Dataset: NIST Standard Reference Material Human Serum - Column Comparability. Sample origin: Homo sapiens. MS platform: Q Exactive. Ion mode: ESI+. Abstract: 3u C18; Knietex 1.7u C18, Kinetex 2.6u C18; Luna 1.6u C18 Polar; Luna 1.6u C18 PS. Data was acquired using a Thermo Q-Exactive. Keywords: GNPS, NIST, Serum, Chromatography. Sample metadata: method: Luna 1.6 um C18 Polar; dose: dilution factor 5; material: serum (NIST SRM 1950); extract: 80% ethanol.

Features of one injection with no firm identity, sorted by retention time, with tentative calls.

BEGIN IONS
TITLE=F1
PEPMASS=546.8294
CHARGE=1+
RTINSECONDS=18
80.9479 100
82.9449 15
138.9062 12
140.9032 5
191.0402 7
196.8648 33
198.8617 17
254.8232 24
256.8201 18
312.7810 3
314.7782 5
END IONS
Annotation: Likely inorganic or metal-containing ion.

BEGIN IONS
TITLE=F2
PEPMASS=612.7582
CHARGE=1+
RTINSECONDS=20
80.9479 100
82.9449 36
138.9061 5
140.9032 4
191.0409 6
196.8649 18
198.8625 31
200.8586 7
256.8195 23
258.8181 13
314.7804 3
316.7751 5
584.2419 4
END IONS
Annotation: Likely inorganic or metal-containing ion.

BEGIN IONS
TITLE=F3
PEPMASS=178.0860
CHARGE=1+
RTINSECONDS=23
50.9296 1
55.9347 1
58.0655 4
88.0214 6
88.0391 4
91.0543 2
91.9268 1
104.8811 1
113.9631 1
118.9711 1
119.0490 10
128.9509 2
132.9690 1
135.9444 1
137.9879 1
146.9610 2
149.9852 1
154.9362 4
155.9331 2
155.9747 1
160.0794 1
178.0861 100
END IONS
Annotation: Composition C10H12NO2+; not identified further.

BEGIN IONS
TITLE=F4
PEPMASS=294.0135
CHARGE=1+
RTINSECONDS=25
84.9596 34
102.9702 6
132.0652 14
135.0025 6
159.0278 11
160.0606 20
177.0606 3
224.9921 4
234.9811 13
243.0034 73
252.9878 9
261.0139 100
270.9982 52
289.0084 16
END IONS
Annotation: Formula: undetermined. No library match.

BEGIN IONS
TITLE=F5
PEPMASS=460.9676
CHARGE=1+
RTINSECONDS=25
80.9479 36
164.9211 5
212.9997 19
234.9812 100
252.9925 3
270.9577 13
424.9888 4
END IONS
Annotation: Likely inorganic or metal-containing ion.

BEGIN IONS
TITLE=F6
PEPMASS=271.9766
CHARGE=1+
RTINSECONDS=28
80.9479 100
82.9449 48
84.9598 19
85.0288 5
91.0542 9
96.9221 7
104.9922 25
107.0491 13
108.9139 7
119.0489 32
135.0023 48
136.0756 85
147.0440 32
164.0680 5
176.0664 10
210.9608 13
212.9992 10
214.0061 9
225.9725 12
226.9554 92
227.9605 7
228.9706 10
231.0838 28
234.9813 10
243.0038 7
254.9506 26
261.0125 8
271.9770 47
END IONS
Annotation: Mass differences fit NH3 to 254.9506, CH3NO to 226.9554, CH2O2 to 225.9725. Formula: undetermined. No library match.

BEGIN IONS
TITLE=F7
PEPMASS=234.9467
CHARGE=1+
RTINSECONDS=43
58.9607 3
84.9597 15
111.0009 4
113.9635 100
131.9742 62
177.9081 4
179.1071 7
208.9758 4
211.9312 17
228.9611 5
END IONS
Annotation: Likely inorganic or metal-containing ion.

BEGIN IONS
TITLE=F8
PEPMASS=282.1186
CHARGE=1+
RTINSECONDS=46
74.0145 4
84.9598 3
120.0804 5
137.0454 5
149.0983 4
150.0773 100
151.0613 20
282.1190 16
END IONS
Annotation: Tentative composition C11H16N5O4+. Class: Purine nucleosides.
Peak assignments: 282.1190 C11H16N5O4+ precursor | 151.0613 C6H7N4O+ | 150.0773 C6H8N5+ | 137.0454 C5H5N4O+ | 120.0804 C8H10N+

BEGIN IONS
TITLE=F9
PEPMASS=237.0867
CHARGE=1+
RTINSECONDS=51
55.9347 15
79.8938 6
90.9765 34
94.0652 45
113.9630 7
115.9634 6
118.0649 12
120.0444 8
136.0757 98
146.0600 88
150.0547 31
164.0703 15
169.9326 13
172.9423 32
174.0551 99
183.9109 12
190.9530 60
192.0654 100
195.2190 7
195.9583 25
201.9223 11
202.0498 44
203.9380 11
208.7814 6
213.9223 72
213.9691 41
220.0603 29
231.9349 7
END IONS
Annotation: [M+H]+ of C11H12N2O4, probably Formylkynurenine, NC(CC(=O)c1ccccc1NC=O)C(=O)O. Class: Organooxygen compounds.
Peak assignments: 220.0603 C11H10NO4+ loss of NH3 | 202.0498 C11H8NO3+ loss of H2O + NH3 | 192.0654 C10H10NO3+ loss of CH3NO | 174.0551 C10H8NO2+ loss of CH5NO2 | 164.0703 C9H10NO2+ from *CC(=O)c1ccccc1NC=O | 150.0547 C8H8NO2+ from *C(=O)c1ccccc1NC=O | 146.0600 C9H8NO+ loss of C2H5NO3 | 136.0757 C8H10NO+ | 120.0444 C7H6NO+ from *c1ccccc1NC=O | 118.0649 C8H8N+ | 94.0652 C6H8N+
Candidates for C11H12N2O4 [M+H]+, with the chance of each: Formylkynurenine, NC(CC(=O)c1ccccc1NC=O)C(=O)O (0.89) | something else (0.11)

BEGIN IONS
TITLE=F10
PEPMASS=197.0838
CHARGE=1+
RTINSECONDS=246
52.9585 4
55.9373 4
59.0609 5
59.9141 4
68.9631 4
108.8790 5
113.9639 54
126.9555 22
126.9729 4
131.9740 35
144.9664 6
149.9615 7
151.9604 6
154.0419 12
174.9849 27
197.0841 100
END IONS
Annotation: Composition C10H14ClN2+; not identified further. Much of the strong signal is not assigned to this ion.

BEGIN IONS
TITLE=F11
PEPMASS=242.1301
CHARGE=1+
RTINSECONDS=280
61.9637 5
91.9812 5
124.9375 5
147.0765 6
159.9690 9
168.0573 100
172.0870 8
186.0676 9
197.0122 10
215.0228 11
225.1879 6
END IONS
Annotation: Tentatively threo-Dihydrobupropion, CC(NC(C)(C)C)C(O)c1cccc(Cl)c1 (C13H20ClNO, [M+H]+). Class: Benzene and substituted derivatives.
Peak assignments: 186.0676 C9H13ClNO+ loss of C4H8 | 168.0573 C9H11ClN+ loss of C4H10O
Candidates for C13H20ClNO [M+H]+, with the chance of each: threo-Dihydrobupropion, CC(NC(C)(C)C)C(O)c1cccc(Cl)c1 (0.62) | something else (0.38)

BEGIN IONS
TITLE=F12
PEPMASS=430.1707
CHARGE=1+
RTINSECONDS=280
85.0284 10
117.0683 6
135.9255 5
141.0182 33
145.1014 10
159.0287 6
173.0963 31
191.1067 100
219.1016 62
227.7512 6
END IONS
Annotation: [M+NH4]+ of C19H24O10; a weak lead is CC(Cc1ccc(C(C)C(=O)OC2OC(C(=O)O)C(O)C(O)C2O)cc1)C(=O)O or something close to it.
Peak assignments: 219.1016 C13H15O3+ | 191.1067 C12H15O2+ | 173.0963 C12H13O+ | 159.0287 C6H7O5+ | 145.1014 C11H13+ | 141.0182 C6H5O4+ | 85.0284 C4H5O2+
Candidates for C19H24O10 [M+NH4]+, with the chance of each: CC(Cc1ccc(C(C)C(=O)OC2OC(C(=O)O)C(O)C(O)C2O)cc1)C(=O)O (0.35) | CC(Cc1ccc(C(C)C(=O)O)cc1)C(=O)OC1OC(C(=O)O)C(O)C(O)C1O (in silico) (0.04) | something else (0.61)

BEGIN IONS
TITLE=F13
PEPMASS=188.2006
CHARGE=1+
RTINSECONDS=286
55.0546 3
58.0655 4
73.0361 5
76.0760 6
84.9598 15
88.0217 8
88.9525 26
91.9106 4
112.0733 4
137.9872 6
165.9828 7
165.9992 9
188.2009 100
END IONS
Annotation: Likely formula C11H25NO ([M+H]+, ion C11H26NO+).

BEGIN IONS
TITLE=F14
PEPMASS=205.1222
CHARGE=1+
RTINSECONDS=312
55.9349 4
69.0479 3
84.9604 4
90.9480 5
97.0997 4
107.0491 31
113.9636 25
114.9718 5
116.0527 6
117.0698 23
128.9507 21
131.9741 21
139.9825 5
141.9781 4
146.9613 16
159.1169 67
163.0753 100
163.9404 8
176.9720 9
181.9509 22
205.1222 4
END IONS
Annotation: Composition C13H17O2+; not identified further. Class: Phenylpropanoic acids.
Peak assignments: 205.1222 C13H17O2+ precursor | 163.0753 C10H11O2+ loss of C3H6 | 159.1169 C12H15+ loss of CH2O2 | 117.0698 C9H9+ loss of C4H8O2 | 107.0491 C7H7O+ loss of C6H10O
Candidates, with the chance of each: 2-Hydroxyibuprofen, CC(C(=O)O)c1ccc(CC(C)(C)O)cc1 as [M+H-H2O]+ (0.30) | 2-[4-(cyclopropylmethyl)phenyl]propanoic acid, CC(C(=O)O)c1ccc(CC2CC2)cc1 as [M+H]+ (0.08) | 2-(4-but-3-enylphenyl)propanoic acid, C=CCCc1ccc(C(C)C(=O)O)cc1 as [M+H]+ (0.05) | something else (0.57)

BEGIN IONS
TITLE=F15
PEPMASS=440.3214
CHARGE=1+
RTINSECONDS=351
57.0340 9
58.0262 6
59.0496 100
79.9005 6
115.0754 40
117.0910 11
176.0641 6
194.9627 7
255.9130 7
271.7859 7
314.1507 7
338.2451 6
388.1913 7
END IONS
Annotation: Tentative composition C21H46NO8+.
Peak assignments: 117.0910 C6H13O2+ | 115.0754 C6H11O2+ | 59.0496 C3H7O+ | 57.0340 C3H5O+

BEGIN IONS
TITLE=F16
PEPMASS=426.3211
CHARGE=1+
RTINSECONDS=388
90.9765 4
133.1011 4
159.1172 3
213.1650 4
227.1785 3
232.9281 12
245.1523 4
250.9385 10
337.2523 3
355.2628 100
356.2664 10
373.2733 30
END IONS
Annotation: Likely cholic acid, CC(CCC(=O)O)C1CCC2C3C(O)CC4CC(O)CCC4(C)C3CC(O)C12C or a close isomer (C24H40O5, [M+NH4]+). Class: Steroids and steroid derivatives. This scan alone may not settle the call.
Peak assignments: 373.2733 C24H37O3+ loss of 2 H2O + NH3 | 355.2628 C24H35O2+ loss of H9NO3
Candidates for C24H40O5 [M+NH4]+, with the chance of each: cholic acid, CC(CCC(=O)O)C1CCC2C3C(O)CC4CC(O)CCC4(C)C3CC(O)C12C (0.37) | Muricholic acid, CC(CCC(=O)O)C1CCC2C3C(O)C(O)C4CC(O)CCC4(C)C3CCC12C (0.08) | CC(CCC(=O)O)C1C(O)CC2C3C(O)CC4CCCCC4(C)C3CC(O)C21C (0.05) | CC(CCC(=O)O)C1CC(O)C2C3CCC4CC(O)CCC4(C)C3C(O)CC12C (0.04) | 1,3,12-Trihydroxycholan-24-oic acid, CC(CCC(=O)O)C1CCC2C3CCC4CC(O)CC(O)C4(C)C3CC(O)C12C (0.03) | something else (0.43)

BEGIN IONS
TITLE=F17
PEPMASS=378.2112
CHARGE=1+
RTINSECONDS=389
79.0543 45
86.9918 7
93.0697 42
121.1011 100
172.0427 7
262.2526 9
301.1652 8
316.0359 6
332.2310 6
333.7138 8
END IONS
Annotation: Candidate ion formulas, none certain: C17H32NO8+ (score 0.57, explains 62%). The first would be C17H28O8 as [M+NH4]+. Under C17H32NO8+: fragments: 301.1652 C15H25O6+, 121.1011 C9H13+, 93.0697 C7H9+, 79.0543 C6H7+. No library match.

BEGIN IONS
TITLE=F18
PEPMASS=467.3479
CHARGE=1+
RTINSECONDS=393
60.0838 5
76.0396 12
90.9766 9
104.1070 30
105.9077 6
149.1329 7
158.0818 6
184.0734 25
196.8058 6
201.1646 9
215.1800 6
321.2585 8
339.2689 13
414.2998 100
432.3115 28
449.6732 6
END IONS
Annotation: Likely Glycoursodeoxycholic acid, CC(CCC(=O)NCC(=O)O)C1CCC2C3C(O)CC4CC(O)CCC4(C)C3CCC12C or a close isomer (C26H43NO5, [M+NH4]+). Class: Steroids and steroid derivatives.
Peak assignments: 432.3115 C26H42NO4+ loss of H2O + NH3 | 414.2998 C26H40NO3+ loss of 2 H2O + NH3 | 339.2689 C24H35O+ | 321.2585 C24H33+ | 215.1800 C16H23+ | 201.1646 C15H21+ | 184.0734 C9H12O4+• | 158.0818 C7H12NO3+ | 149.1329 C11H17+ | 104.1070 C5H14NO+ | 76.0396 C2H6NO2+
Candidates for C26H43NO5 [M+NH4]+, with the chance of each: Glycohyodeoxycholic acid, CC(CCC(=O)NCC(=O)O)C1CCC2C3CC(O)C4CC(O)CCC4(C)C3CCC12C (0.10) | Glycoursodeoxycholic acid, CC(CCC(=O)NCC(=O)O)C1CCC2C3C(O)CC4CC(O)CCC4(C)C3CCC12C (0.09) | glycodeoxycholic acid, CC(CCC(=O)NCC(=O)O)C1CCC2C3CCC4CC(O)CCC4(C)C3CC(O)C12C (0.07) | something else (0.74)

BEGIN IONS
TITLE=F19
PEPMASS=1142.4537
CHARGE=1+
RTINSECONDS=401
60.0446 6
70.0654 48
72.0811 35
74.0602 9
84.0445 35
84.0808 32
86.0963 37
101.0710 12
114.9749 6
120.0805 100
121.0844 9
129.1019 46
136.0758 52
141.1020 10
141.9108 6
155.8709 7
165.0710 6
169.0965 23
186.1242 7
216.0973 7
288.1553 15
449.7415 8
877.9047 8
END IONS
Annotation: Formula: undetermined. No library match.
